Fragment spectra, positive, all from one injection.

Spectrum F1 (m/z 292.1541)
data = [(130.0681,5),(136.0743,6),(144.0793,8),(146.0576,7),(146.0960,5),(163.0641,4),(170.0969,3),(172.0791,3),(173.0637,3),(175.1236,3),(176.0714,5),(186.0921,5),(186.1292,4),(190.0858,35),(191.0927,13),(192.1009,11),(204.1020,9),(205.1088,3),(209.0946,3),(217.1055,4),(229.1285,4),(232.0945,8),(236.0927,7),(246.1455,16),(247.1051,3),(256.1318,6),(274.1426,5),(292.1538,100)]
C16H22NO4+; most likely C16H21NO4 as [M+H]+. No structure assigned. This scan alone may not settle the call. RT 0.6 min.
Assigned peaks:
- 146.0960 = C10H12N+
- 170.0969 = C12H12N+
- 186.0921 = C12H12NO+
- 190.0858 = C11H12NO2+
- 192.1009 = C11H14NO2+
- 204.1020 = C12H14NO2+
- 256.1318 = C16H18NO2+
- 274.1426 = C16H20NO3+
- 292.1538 = C16H22NO4+ precursor

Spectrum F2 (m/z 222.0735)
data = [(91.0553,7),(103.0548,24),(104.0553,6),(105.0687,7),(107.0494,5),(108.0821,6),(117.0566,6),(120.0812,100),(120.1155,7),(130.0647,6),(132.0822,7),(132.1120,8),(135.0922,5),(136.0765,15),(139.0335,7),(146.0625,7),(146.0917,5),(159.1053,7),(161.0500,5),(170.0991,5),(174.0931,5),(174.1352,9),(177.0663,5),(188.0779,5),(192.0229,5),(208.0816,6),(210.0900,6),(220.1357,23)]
Best ion formula, uncertain: C9H13NNaO4+. RT 0.8 min.
Assigned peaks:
- 103.0548 = C8H7+
- 107.0494 = C7H7O+
- 120.0812 = C8H10N+
- 130.0647 = C9H8N+
- 136.0765 = C8H10NO+

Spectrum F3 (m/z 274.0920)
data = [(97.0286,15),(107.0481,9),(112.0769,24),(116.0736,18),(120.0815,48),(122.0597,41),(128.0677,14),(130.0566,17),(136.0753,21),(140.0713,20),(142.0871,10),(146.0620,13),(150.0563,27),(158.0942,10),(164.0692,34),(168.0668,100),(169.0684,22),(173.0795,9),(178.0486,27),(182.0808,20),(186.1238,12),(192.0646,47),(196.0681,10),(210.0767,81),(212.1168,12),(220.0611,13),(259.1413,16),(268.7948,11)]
Best ion formula, uncertain: C11H16NO7+. Likely class: Carboxylic acids and derivatives. RT 0.6 min.
Assigned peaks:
- 97.0286 = C5H5O2+
- 107.0481 = C7H7O+
- 120.0815 = C8H10N+
- 122.0597 = C7H8NO+
- 136.0753 = C8H10NO+
- 140.0713 = C7H10NO2+
- 178.0486 = C9H8NO3+
- 182.0808 = C9H12NO3+
- 192.0646 = C10H10NO3+
- 210.0767 = C10H12NO4+
- 220.0611 = C11H10NO4+

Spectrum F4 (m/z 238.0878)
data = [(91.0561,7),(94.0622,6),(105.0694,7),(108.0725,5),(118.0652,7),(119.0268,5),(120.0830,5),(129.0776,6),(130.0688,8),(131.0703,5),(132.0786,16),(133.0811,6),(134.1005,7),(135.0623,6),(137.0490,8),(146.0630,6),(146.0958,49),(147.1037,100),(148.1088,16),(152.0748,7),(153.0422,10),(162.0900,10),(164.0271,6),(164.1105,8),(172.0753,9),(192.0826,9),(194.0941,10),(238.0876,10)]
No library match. Tentative formulas, best first: C12H13FNO3+ 0.24. Small ions: 146.0958 C10H12N+, 118.0652 C8H8N+, 105.0694 C8H9+. RT 0.7 min.

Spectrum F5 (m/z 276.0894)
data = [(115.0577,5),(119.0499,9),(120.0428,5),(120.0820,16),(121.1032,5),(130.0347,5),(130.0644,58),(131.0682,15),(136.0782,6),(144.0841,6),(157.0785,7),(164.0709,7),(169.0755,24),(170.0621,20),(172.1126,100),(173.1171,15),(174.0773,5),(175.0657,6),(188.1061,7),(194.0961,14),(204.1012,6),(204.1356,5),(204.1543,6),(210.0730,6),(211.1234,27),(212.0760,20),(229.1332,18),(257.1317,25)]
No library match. Tentative formulas, best first: C14H15ClN3O+ 0.60. Top candidate: [M+H]+ of C14H14ClN3O. Under C14H15ClN3O+: fragment formulas: 211.1234 C14H15N2+, 194.0961 C14H12N+, 188.1061 C12H14NO+, 172.1126 C12H14N+, 169.0755 C11H9N2+, 130.0644 C9H8N+, 119.0499 C8H7O+. RT 2.9 min.

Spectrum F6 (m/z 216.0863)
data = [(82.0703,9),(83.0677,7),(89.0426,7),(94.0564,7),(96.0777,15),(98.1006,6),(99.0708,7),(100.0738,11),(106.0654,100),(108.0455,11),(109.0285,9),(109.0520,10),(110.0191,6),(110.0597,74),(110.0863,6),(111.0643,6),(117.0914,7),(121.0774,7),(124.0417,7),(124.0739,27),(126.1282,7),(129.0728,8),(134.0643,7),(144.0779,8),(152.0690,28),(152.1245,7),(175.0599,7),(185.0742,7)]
Best ion formula, uncertain: C9H14NO5+. RT 0.9 min.
Assigned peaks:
- 106.0654 = C7H8N+
- 109.0285 = C6H5O2+
- 110.0597 = C6H8NO+
- 117.0914 = C6H13O2+
- 175.0599 = C7H11O5+

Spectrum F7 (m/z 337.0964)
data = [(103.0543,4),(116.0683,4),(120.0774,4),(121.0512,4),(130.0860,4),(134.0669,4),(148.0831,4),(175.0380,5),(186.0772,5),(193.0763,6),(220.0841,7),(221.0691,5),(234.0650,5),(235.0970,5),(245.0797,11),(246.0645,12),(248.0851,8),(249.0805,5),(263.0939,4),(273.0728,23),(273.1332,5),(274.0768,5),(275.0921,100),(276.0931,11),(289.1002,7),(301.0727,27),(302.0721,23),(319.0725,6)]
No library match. Tentative formulas, best first: C14H17N4O4S+ 0.14. RT 2.9 min.

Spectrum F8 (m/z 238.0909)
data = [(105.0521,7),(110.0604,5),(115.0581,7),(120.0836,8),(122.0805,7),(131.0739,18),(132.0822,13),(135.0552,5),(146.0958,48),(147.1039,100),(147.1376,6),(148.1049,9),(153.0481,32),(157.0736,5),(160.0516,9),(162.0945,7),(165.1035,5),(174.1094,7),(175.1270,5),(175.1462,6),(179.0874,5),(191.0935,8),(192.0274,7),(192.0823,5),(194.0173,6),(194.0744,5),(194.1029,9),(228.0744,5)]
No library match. No formula scored well. Small ions: 146.0958 C10H12N+, 122.0805 C4H12NO3+. RT 0.6 min.

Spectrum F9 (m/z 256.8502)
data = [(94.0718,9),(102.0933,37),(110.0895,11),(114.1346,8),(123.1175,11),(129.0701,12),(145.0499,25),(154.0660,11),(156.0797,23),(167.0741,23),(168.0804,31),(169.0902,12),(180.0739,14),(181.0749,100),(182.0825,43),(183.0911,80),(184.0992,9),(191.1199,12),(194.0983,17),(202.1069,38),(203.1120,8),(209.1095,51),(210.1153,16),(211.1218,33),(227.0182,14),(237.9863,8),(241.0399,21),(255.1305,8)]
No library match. No formula scored well. RT 2.7 min.

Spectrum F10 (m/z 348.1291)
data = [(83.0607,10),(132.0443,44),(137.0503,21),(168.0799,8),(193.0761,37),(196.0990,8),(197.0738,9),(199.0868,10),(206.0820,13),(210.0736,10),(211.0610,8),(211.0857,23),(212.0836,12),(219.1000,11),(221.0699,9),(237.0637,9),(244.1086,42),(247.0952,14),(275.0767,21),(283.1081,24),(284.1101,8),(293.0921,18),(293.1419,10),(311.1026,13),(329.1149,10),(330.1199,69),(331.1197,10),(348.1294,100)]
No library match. Tentative formulas, best first: C15H18N5O5+ 0.26. Losses from the precursor: H2O to 330.1199. Small ions: 83.0607 C4H7N2+. RT 2.4 min.

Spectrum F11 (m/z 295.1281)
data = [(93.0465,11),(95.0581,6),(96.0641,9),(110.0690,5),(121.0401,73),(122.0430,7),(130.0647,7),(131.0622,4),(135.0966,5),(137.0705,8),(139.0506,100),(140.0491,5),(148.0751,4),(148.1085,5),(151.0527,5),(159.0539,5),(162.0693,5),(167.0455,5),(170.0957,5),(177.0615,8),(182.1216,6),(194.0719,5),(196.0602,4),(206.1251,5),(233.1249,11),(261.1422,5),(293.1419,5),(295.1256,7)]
Best ion formula, uncertain: C14H19N2O5+. RT 2.5 min.
Assigned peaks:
- 121.0401 = C6H5N2O+
- 130.0647 = C9H8N+
- 137.0705 = C7H9N2O+
- 139.0506 = C6H7N2O2+
- 140.0491 = C10H6N+
- 148.0751 = C9H10NO+
- 167.0455 = C7H7N2O3+
- 170.0957 = C12H12N+
- 196.0602 = C9H10NO4+
- 295.1256 = C14H19N2O5+ precursor

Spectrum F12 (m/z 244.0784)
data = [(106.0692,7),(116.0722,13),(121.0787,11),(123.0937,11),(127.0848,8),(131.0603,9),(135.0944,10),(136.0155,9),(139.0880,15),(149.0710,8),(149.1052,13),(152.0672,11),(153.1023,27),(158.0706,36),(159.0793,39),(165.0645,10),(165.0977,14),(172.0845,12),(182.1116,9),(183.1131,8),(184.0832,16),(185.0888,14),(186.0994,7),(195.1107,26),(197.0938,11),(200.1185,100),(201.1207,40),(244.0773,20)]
Ion formula C8H15NNaO6+; adduct and structure open. Another ion of the same compound would help confirm this. Much of the strong signal is not assigned to this ion. RT 0.3 min.

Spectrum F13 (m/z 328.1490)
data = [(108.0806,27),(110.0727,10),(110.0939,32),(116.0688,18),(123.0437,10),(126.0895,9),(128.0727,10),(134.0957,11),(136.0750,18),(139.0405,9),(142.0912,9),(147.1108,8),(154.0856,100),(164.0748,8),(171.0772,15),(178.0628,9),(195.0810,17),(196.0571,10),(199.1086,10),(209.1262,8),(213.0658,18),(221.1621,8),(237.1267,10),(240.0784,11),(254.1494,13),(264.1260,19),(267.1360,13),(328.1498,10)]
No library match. No formula scored well. Losses from the precursor: C2H2O3 to 254.1494. Small ions: 134.0957 C9H12N+, 108.0806 C7H10N+. RT 0.4 min.

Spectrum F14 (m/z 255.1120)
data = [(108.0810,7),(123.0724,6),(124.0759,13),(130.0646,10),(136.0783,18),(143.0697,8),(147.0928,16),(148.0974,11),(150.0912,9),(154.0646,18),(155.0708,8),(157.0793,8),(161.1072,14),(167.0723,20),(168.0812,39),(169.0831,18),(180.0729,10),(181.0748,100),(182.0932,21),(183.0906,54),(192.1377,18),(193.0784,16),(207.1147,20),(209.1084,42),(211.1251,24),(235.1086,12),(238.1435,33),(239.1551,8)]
Ion formula C15H15N2O2+; adduct and structure open. This scan alone may not settle the call. RT 2.7 min.

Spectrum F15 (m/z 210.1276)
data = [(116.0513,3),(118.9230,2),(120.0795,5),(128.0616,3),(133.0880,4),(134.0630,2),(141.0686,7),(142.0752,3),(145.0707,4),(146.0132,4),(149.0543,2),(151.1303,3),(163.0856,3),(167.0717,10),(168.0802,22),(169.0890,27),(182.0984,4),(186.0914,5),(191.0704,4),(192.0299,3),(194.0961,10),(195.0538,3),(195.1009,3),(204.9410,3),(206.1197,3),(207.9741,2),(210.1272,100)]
Tentatively Centanafadine, c1ccc2cc(C34CNCC3C4)ccc2c1 (C15H15N, [M+H]+). RT 2.6 min.
Assigned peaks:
- 128.0616 = C10H8+•
- 168.0802 = C12H10N+
- 169.0890 = C12H11N+•
- 194.0961 = C14H12N+
- 210.1272 = C15H16N+ precursor
Possible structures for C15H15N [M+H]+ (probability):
- Centanafadine, c1ccc2cc(C34CNCC3C4)ccc2c1 (0.58)
- not listed (0.42)

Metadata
Source: Mus musculus
Mass spectrometer: impact
Study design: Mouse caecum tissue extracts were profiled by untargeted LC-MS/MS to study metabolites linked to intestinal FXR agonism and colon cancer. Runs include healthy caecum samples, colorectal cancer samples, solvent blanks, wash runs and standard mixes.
Sample: health: healthy; extract: methanol-water (1:1); method: C18 RP-UHPLC, Bruker Maxis Impact, positive ESI; material: caecum tissue
Title: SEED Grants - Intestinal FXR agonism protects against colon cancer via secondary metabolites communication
Keywords: SEED Grants, Mouse, GNPS, Metabolomics
